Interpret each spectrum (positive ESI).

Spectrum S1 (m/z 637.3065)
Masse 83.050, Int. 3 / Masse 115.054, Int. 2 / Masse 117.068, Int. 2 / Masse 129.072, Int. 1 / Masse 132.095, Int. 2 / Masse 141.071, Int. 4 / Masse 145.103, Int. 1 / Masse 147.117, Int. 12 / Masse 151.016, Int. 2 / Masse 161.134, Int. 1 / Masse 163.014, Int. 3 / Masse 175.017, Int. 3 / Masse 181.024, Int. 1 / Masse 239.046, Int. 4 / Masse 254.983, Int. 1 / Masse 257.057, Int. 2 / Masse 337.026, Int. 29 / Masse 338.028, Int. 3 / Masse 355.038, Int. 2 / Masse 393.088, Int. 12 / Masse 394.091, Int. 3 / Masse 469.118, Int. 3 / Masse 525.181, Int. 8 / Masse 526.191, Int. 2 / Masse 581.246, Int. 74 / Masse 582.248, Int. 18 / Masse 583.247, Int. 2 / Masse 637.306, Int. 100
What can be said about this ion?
Best ion formula, uncertain: C33H51O8P2+. Estimated probability 0.58. Observed at 429 s.
Ranked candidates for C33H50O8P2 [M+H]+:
- 47% CC(C)(C)c1ccc(OP2(=O)OCC3(CO2)COP(=O)(Oc2ccc(C(C)(C)C)cc2C(C)(C)C)OC3)c(C(C)(C)C)c1
- 53% none of these
Fragment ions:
- 141.071: C11H9+
- 147.117: C11H15+
- 393.088: C15H23O8P2+
- 469.118: C21H27O8P2+
- 525.181: C25H35O8P2+
- 581.246: C29H43O8P2+ (C4H8 lost)
- 637.306: C33H51O8P2+ precursor

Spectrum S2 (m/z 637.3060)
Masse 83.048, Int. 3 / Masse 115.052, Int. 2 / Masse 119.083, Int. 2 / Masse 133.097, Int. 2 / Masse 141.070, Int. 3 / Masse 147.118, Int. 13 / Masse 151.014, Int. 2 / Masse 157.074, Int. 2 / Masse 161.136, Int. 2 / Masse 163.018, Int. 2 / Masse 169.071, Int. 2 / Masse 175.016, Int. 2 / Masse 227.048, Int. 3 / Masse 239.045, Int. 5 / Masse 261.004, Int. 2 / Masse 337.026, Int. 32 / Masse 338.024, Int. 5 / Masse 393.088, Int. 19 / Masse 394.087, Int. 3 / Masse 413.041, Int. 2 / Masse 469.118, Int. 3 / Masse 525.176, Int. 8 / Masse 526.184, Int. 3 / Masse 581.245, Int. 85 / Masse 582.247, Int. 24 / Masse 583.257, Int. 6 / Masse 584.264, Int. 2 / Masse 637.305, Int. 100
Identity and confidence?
Best ion formula, uncertain: C33H51O8P2+. Estimated probability 0.58. Observed at 430 s.
Ranked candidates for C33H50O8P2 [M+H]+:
- 47% CC(C)(C)c1ccc(OP2(=O)OCC3(CO2)COP(=O)(Oc2ccc(C(C)(C)C)cc2C(C)(C)C)OC3)c(C(C)(C)C)c1
- 53% none of these
Fragment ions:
- 83.048: C5H7O+
- 147.118: C11H15+
- 239.045: C4H17O7P2+
- 393.088: C15H23O8P2+
- 581.245: C29H43O8P2+ (C4H8 lost)
- 583.257: C29H45O8P2+ (C4H6 lost)
- 637.305: C33H51O8P2+ precursor

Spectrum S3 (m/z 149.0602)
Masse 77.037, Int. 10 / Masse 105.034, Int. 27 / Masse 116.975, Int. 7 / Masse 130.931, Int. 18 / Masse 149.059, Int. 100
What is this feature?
The ion is C9H9O2+. Possibly formed in the source. Observed at 431 s.

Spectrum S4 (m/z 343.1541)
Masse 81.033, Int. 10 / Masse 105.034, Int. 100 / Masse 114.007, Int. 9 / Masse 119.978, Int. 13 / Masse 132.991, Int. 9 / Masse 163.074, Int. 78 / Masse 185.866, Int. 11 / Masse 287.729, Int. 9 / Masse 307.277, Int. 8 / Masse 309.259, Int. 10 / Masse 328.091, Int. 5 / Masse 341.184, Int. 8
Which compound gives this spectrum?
Likely Di(propylene glycol) dibenzoate, CC(COCC(C)OC(=O)c1ccccc1)OC(=O)c1ccccc1 or a close isomer (C20H22O5, [M+H]+). Class: Benzene and substituted derivatives. Estimated probability 0.79. Observed at 431 s.
Ranked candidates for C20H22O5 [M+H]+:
- 39% Di(propylene glycol) dibenzoate, CC(COCC(C)OC(=O)c1ccccc1)OC(=O)c1ccccc1
- 13% 2-(2-benzoyloxypropoxy)propyl benzoate, CC(COC(=O)c1ccccc1)OCC(C)OC(=O)c1ccccc1
- 12% 3-(3-benzoyloxypropoxy)propyl benzoate, O=C(OCCCOCCCOC(=O)c1ccccc1)c1ccccc1
- 11% 3-(2-benzoyloxypropoxy)propyl benzoate, CC(COCCCOC(=O)c1ccccc1)OC(=O)c1ccccc1
- 25% none of these
Fragment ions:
- 81.033: C5H5O+
- 105.034: C7H5O+

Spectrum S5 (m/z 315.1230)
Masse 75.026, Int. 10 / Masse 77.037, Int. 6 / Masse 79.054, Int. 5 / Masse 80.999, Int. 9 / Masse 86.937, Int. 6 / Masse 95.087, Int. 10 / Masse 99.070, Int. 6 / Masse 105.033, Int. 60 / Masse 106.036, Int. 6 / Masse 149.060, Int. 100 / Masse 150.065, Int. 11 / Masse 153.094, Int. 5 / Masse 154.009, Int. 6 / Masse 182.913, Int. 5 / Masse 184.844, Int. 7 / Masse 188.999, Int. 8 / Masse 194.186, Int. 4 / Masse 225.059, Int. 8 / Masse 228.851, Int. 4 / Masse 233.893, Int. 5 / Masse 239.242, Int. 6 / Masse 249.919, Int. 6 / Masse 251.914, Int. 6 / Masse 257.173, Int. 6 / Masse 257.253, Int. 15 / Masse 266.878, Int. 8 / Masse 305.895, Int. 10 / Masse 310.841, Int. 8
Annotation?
Likely Diethylene glycol dibenzoate, O=C(OCCOCCOC(=O)c1ccccc1)c1ccccc1 (C18H18O5, [M+H]+). Class: Benzene and substituted derivatives. Estimated probability 0.79. Observed at 434 s.
Ranked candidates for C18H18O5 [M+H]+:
- 79% Diethylene glycol dibenzoate, O=C(OCCOCCOC(=O)c1ccccc1)c1ccccc1
- 10% 2-[2-(2-benzoyloxyethoxy)ethyl]benzoic acid, O=C(OCCOCCc1ccccc1C(=O)O)c1ccccc1
- 11% none of these
Fragment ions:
- 79.054: C6H7+
- 95.087: C7H11+
- 105.033: C7H5O+ benzoyl
- 149.060: C9H9O2+

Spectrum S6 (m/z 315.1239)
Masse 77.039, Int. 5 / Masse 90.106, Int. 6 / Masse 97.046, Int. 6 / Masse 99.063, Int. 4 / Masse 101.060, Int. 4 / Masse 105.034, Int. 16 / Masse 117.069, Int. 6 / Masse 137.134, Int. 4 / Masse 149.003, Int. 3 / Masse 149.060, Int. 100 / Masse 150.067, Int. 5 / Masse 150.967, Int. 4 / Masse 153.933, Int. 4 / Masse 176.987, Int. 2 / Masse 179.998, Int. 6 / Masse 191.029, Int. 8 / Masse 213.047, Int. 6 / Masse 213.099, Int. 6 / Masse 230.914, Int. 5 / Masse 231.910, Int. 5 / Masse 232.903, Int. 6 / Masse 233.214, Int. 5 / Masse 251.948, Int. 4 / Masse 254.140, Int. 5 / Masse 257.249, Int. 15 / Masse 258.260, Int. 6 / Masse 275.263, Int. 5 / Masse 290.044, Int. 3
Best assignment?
Likely Diethylene glycol dibenzoate, O=C(OCCOCCOC(=O)c1ccccc1)c1ccccc1 or a close isomer (C18H18O5, [M+H]+). Estimated probability 0.75. Observed at 435 s.
Ranked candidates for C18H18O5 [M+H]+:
- 43% Diethylene glycol dibenzoate, O=C(OCCOCCOC(=O)c1ccccc1)c1ccccc1
- 57% none of these
Fragment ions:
- 77.039: C6H5+
- 101.060: C5H9O2+
- 105.034: C7H5O+
- 117.069: C9H9+
- 149.060: C9H9O2+

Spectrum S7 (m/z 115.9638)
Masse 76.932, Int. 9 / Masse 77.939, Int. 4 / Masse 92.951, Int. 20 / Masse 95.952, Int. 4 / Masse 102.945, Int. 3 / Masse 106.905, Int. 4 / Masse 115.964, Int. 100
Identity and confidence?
Reads as inorganic or metal-containing ion. Estimated probability 0.80. Observed at 437 s.

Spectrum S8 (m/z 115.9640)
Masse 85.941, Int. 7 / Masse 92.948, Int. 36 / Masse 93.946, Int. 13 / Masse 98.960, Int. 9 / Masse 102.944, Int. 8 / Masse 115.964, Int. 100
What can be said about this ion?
Reads as inorganic or metal-containing ion. This scan alone may not settle the call. Estimated probability 0.78. Observed at 440 s.

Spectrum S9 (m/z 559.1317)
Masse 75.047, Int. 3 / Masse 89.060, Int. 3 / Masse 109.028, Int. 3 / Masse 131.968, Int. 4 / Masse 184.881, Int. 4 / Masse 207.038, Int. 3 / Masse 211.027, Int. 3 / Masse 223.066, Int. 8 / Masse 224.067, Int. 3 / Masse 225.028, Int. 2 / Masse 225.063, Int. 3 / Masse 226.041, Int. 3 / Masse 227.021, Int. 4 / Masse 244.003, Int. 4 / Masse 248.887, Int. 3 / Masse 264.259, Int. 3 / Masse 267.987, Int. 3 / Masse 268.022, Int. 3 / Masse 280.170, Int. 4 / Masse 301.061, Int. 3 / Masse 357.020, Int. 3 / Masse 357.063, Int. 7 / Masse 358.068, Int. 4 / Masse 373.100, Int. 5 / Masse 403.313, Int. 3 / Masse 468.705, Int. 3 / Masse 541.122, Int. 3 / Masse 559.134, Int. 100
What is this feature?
Neutral losses: H2O to 541.122. Fragments with one fitting formula: 89.060 C4H9O2+. Often a marker: 89.060 (polyethylene glycol unit); isomers are possible. Formula: undetermined. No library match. Observed at 441 s.

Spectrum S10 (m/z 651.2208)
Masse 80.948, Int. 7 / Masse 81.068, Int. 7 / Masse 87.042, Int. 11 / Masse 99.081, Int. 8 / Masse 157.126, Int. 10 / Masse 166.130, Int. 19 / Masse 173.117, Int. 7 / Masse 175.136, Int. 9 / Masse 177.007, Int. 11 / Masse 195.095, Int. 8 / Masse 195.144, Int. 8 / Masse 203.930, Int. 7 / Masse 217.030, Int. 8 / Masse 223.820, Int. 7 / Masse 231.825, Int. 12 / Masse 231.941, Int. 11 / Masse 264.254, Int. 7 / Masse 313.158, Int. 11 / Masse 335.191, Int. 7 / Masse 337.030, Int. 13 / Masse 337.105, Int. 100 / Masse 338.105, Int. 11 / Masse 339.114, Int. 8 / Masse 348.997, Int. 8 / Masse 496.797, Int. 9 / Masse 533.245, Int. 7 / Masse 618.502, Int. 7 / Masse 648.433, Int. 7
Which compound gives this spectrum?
Best ion formula, uncertain: C36H36NaO10+. This scan alone may not settle the call. Estimated probability 0.78. Observed at 443 s.
Fragment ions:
- 99.081: C6H11O+
- 173.117: C9H17O3+

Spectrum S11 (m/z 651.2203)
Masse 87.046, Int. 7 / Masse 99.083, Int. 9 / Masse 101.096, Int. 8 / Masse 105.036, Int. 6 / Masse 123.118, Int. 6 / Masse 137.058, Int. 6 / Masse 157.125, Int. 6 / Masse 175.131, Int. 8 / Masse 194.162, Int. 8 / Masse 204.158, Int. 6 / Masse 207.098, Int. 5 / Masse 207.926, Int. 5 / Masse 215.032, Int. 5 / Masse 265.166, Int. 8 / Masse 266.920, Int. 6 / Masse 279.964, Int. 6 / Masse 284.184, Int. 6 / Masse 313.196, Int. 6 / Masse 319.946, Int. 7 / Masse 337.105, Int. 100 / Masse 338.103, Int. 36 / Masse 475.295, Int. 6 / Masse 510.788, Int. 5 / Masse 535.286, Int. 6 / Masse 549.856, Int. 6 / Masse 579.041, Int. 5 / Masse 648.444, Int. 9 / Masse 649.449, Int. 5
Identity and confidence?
The ion is C36H36NaO10+. This scan alone may not settle the call. Estimated probability 0.96. Observed at 443 s.
Fragment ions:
- 101.096: C6H13O+
- 123.118: C9H15+
- 137.058: C6H10NaO2+
- 215.032: C10H8NaO4+
- 265.166: C12H25O6+
- 313.196: C24H25+
- 337.105: C18H18NaO5+

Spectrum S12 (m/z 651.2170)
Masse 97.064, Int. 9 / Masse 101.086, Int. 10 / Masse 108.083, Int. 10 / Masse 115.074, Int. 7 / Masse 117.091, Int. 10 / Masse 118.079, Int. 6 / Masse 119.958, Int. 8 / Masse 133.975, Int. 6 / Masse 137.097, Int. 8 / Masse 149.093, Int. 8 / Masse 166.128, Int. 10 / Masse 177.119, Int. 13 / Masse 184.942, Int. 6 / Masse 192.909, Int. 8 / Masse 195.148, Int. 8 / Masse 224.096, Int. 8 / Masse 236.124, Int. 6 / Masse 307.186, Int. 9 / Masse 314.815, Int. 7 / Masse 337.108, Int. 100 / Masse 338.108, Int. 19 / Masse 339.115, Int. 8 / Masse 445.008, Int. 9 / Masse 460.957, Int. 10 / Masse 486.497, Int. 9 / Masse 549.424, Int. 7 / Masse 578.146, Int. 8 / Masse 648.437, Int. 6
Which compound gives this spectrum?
The ion is C36H36NaO10+. This scan alone may not settle the call. Estimated probability 0.90. Observed at 444 s.
Fragment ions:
- 97.064: C6H9O+
- 117.091: C6H13O2+
- 137.097: C9H13O+

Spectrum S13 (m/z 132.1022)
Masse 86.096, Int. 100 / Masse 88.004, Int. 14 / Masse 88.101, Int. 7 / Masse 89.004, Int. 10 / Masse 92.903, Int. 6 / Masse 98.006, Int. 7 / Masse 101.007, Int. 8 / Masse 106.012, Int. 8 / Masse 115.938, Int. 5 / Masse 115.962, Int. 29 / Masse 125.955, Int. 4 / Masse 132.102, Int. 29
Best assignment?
Tentatively Leucine, CC(C)CC(N)C(=O)O or a related isomer (C6H13NO2, [M+H]+). Class: Carboxylic acids and derivatives. Estimated probability 0.51. Observed at 445 s.
Ranked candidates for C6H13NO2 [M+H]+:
- 51% Leucine, CC(C)CC(N)C(=O)O
- 7% Isoleucine, CCC(C)C(N)C(=O)O
- 42% none of these
Fragment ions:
- 86.096: C5H12N+ (CH2O2 lost)
- 132.102: C6H14NO2+ precursor

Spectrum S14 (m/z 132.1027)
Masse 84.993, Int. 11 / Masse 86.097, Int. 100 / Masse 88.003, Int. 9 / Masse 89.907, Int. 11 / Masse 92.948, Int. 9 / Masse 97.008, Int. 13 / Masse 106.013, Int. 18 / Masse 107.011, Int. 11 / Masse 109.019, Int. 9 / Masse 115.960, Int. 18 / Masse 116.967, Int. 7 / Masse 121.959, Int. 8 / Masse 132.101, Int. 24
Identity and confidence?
Likely formula C6H13NO2 ([M+H]+, ion C6H14NO2+). Class: Carboxylic acids and derivatives. This scan alone may not settle the call. Estimated probability 0.92. Observed at 447 s.
Ranked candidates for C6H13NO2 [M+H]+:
- 16% Isoleucine, CCC(C)C(N)C(=O)O
- 4% Leucine, CC(C)CC(N)C(=O)O
- 80% none of these
Fragment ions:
- 86.097: C5H12N+ (CH2O2 lost)
- 132.101: C6H14NO2+ precursor

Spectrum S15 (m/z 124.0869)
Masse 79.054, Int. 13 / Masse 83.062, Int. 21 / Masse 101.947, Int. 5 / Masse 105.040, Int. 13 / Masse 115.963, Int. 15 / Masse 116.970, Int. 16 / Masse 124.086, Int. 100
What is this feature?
The ion is C6H10N3+. This scan alone may not settle the call. Observed at 448 s.

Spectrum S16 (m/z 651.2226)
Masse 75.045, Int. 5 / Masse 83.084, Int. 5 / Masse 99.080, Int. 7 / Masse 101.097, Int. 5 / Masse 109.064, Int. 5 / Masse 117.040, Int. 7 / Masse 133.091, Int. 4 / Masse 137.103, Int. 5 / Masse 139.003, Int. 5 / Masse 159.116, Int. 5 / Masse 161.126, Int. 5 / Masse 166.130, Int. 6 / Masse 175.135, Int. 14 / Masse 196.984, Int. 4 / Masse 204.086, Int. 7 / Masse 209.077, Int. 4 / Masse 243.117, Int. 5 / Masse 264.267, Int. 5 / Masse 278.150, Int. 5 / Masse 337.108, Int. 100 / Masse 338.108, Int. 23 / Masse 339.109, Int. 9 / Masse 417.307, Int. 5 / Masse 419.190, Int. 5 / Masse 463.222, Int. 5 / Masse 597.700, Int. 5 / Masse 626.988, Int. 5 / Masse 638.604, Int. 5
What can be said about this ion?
Best ion formula, uncertain: C36H36NaO10+. This scan alone may not settle the call. Estimated probability 0.81. Observed at 448 s.
Fragment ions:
- 75.045: C3H7O2+
- 99.080: C6H11O+
- 101.097: C6H13O+
- 109.064: C7H9O+
- 463.222: C30H32NaO3+

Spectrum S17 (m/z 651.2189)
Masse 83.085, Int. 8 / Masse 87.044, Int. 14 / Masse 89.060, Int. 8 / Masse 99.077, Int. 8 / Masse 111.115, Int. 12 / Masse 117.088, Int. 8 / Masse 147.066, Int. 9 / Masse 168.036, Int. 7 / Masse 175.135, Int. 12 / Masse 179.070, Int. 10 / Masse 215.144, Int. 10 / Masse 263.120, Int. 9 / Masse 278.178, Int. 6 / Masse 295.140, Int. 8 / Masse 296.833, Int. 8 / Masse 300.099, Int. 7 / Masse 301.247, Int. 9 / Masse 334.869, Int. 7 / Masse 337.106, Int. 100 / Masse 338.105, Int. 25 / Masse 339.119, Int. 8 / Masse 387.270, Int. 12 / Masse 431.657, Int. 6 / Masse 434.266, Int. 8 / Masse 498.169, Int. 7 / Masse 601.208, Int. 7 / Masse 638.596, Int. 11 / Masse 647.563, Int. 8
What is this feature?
Best ion formula, uncertain: C36H36NaO10+. This scan alone may not settle the call. Estimated probability 0.78. Observed at 450 s.
Fragment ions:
- 83.085: C6H11+
- 87.044: C4H7O2+
- 147.066: C6H11O4+
- 179.070: C10H11O3+
- 215.144: C15H19O+
- 295.140: C12H23O8+

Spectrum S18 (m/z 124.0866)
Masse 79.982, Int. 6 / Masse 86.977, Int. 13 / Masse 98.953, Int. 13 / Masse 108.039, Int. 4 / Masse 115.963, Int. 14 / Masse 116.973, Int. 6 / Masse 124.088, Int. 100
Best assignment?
Best ion formula, uncertain: C6H10N3+. This scan alone may not settle the call. Observed at 452 s.

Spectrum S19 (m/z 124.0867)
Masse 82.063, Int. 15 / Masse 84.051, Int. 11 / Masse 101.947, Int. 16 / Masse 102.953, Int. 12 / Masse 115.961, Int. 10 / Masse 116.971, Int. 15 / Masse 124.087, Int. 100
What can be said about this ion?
The ion is C6H10N3+. This scan alone may not settle the call. Observed at 455 s.

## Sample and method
Mass spectrometer: maXis
Study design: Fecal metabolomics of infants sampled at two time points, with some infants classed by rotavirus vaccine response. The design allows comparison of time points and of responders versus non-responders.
Run details: run type: blank
Dataset: CMI - UVA Fecal Metabolomics 10.11.2018
Keywords: CMI, GNPS, Fecal, Metabolomics
